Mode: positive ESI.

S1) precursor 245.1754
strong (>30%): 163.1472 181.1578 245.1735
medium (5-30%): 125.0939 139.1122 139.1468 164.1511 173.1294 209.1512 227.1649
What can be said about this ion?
Ion formula probably C13H25O4+. Confidence 0.87. It comes off at 273 s.
Possible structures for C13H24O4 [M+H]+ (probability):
- Brassylic acid, O=C(O)CCCCCCCCCCCC(=O)O: 0.25
- not listed: 0.75
Fragment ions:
- 245.1735: precursor
- 227.1649: C13H23O3+ (loss of H2O)
- 209.1512: C13H21O2+ (loss of 2 H2O)
- 181.1578: C12H21O+ (loss of CH2O2 + H2O)
- 173.1294: C13H17+ (loss of H8O4)
- 163.1472: C12H19+ (loss of CH6O4)
- 139.1468: C10H19+
- 139.1122: C9H15O+
- 125.0939: C8H13O+

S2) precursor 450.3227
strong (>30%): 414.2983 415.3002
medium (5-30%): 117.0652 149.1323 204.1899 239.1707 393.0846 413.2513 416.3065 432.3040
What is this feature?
Ion C26H44NO5+, likely [M+H]+ of C26H43NO5; structure open. Some main peaks are unassigned, so the spectrum may be mixed. It comes off at 283 s.

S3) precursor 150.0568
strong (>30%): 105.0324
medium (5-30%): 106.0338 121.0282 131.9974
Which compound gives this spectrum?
Ion formula probably C8H8NO2+. Confidence 0.63. It comes off at 326 s.
Fragment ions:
- 121.0282: C7H5O2+ (loss of CH3N)
- 105.0324: C7H5O+ (loss of CH3NO)

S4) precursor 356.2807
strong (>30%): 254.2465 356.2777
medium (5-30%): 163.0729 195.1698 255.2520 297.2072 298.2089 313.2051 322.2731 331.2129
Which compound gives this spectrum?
Ion formula probably C20H38NO4+. A better scan would help confirm this. Confidence 0.69. It comes off at 293 s.
Fragment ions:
- 356.2777: precursor
- 297.2072: C17H29O4+ (loss of C3H9N)
- 254.2465: C16H32NO+
- 163.0729: C10H11O2+

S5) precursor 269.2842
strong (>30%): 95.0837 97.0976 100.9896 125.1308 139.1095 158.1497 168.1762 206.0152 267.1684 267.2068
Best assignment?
Ion formula probably C18H37O+. Some main peaks are unassigned, so the spectrum may be mixed. It comes off at 399 s.

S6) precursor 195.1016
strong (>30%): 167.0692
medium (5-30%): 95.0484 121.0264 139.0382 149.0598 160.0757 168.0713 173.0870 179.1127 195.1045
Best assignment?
Ion C11H15O3+, likely [M+H]+ of C11H14O3; structure open. Confidence 0.86. It comes off at 309 s.
Possible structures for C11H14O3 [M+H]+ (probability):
- Ethyl 4-ethoxybenzoate, CCOC(=O)c1ccc(OCC)cc1: 0.12
- Butyl paraben, CCCCOC(=O)c1ccc(O)cc1: 0.08
- not listed: 0.80
Fragment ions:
- 167.0692: C9H11O3+ (loss of C2H4)
- 149.0598: C9H9O2+ (loss of C2H6O)
- 139.0382: C7H7O3+ (loss of C4H8)
- 121.0264: C7H5O2+ (loss of C4H10O)
- 95.0484: C6H7O+

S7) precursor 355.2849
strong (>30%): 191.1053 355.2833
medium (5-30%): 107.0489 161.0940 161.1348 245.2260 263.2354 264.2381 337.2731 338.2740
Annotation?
Ion formula probably C21H39O4+. Confidence 0.69. It comes off at 338 s.
Fragment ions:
- 355.2833: precursor
- 337.2731: C21H37O3+ (loss of H2O)
- 263.2354: C18H31O+ (loss of C3H8O3)
- 245.2260: C18H29+
- 191.1053: C12H15O2+
- 161.0940: C11H13O+
- 107.0489: C7H7O+

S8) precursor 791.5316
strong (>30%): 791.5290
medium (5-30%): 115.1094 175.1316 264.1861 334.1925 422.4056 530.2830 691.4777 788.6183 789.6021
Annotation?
Ion formula probably C40H80KO12+. This ion alone may not settle the call. Confidence 0.62. It comes off at 479 s.
Fragment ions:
- 791.5290: precursor
- 691.4777: C35H72KO10+
- 175.1316: C9H19O3+
- 115.1094: C7H15O+

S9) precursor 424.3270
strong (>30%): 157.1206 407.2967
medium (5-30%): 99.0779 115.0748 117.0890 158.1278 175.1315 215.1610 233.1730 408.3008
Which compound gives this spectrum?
Ion C21H46NO7+, likely [M+NH4]+ of C21H42O7; structure open. Confidence 0.89. It comes off at 302 s.
Possible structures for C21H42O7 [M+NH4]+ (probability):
- C=CCOCC(C)OCC(C)OCC(C)OCC(C)OCC(C)OCC(C)O: 0.48
- 1,5,9,13,17,21,25-heptaoxacyclooctacosane, C1COCCCOCCCOCCCOCCCOCCCOCCCOC1: 0.03
- not listed: 0.49
Fragment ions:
- 407.2967: C21H43O7+ (loss of NH3)
- 233.1730: C12H25O4+
- 215.1610: C12H23O3+
- 175.1315: C9H19O3+
- 157.1206: C9H17O2+
- 117.0890: C6H13O2+
- 115.0748: C6H11O2+

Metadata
Organism or sample type: Homo sapiens
MS platform: maXis
Material: skin swab
Project: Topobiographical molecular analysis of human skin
